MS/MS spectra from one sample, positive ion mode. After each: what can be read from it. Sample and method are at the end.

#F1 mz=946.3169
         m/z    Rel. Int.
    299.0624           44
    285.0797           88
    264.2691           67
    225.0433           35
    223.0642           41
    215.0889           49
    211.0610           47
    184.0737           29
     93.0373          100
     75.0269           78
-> Tentative composition C41H56NO24+. Confidence 0.58. Retention 13.9 min.
Peak formulas, by exact mass: 211.0610 C10H11O5+; 223.0642 C14H9NO2+•; 225.0433 C13H7NO3+•; 264.2691 C18H34N+; 285.0797 C19H11NO2+•; 299.0624 C9H15O11+

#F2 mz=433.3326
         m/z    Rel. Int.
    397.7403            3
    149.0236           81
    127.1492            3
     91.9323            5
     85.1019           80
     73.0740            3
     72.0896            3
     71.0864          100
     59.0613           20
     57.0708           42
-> C27H45O4+; most likely C27H44O4 as [M+H]+. No structure assigned. Class: Benzene and substituted derivatives. Confidence 0.91. Retention 17.0 min.
Ranked candidates for C27H44O4 [M+H]+: CC(C)CCCCCCCOC(=O)c1ccccc1C(=O)OCCCCCCC(C)C 14%; 2-O-decyl 1-O-nonyl benzene-1,2-dicarboxylate, CCCCCCCCCCOC(=O)c1ccccc1C(=O)OCCCCCCCCC 9%; not listed 77%
Peak formulas, by exact mass: 57.0708 C4H9+; 71.0864 C5H11+; 85.1019 C6H13+; 149.0236 C8H5O3+

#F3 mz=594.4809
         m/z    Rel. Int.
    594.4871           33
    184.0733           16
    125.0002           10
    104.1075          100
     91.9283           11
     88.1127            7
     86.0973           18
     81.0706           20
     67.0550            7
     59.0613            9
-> C32H69NO6P+; most likely C32H68NO6P as [M+H]+. No structure assigned. Class: Glycerophospholipids. Confidence 0.89. Retention 11.8 min.
Peak formulas, by exact mass: 67.0550 C5H7+; 81.0706 C6H9+; 86.0973 C5H12N+; 88.1127 C5H14N+; 104.1075 C5H14NO+; 125.0002 C2H6O4P+; 594.4871 C32H69NO6P+ precursor

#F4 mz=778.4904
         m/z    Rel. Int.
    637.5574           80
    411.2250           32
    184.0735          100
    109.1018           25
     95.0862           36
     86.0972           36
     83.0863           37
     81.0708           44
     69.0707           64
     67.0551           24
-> Small ions: 109.1018 C8H13+, 95.0862 C7H11+, 86.0972 C5H12N+, 83.0863 C6H11+, 81.0708 C6H9+, 69.0707 C5H9+, 67.0551 C5H7+. Formula: undetermined. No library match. Retention 12.9 min.

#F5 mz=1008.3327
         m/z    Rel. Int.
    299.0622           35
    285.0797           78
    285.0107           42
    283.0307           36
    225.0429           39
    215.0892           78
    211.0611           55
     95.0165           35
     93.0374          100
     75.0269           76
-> Formula: undetermined. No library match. Retention 13.8 min.

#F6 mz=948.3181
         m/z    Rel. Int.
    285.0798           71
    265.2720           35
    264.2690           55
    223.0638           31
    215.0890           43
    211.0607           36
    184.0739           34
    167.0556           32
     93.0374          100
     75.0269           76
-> Formula: undetermined. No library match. Retention 13.9 min.

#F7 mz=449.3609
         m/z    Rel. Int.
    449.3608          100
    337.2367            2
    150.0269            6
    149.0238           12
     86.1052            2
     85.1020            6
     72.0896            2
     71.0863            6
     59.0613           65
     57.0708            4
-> The ion is C26H50NaO4+. This ion alone may not settle the call. Retention 9.8 min.

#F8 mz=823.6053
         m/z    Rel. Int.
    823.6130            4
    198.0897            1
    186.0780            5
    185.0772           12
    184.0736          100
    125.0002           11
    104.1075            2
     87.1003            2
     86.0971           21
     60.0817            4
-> Tentative composition C47H85NO8P+. Retention 12.9 min.

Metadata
Source: Homo sapiens
Instrument: Q-Exactive
Preparation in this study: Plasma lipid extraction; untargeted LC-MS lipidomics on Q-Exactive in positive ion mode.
Material: plasma
Method: positive mode LC-MS, Q-Exactive
Clinical group: normal control
Data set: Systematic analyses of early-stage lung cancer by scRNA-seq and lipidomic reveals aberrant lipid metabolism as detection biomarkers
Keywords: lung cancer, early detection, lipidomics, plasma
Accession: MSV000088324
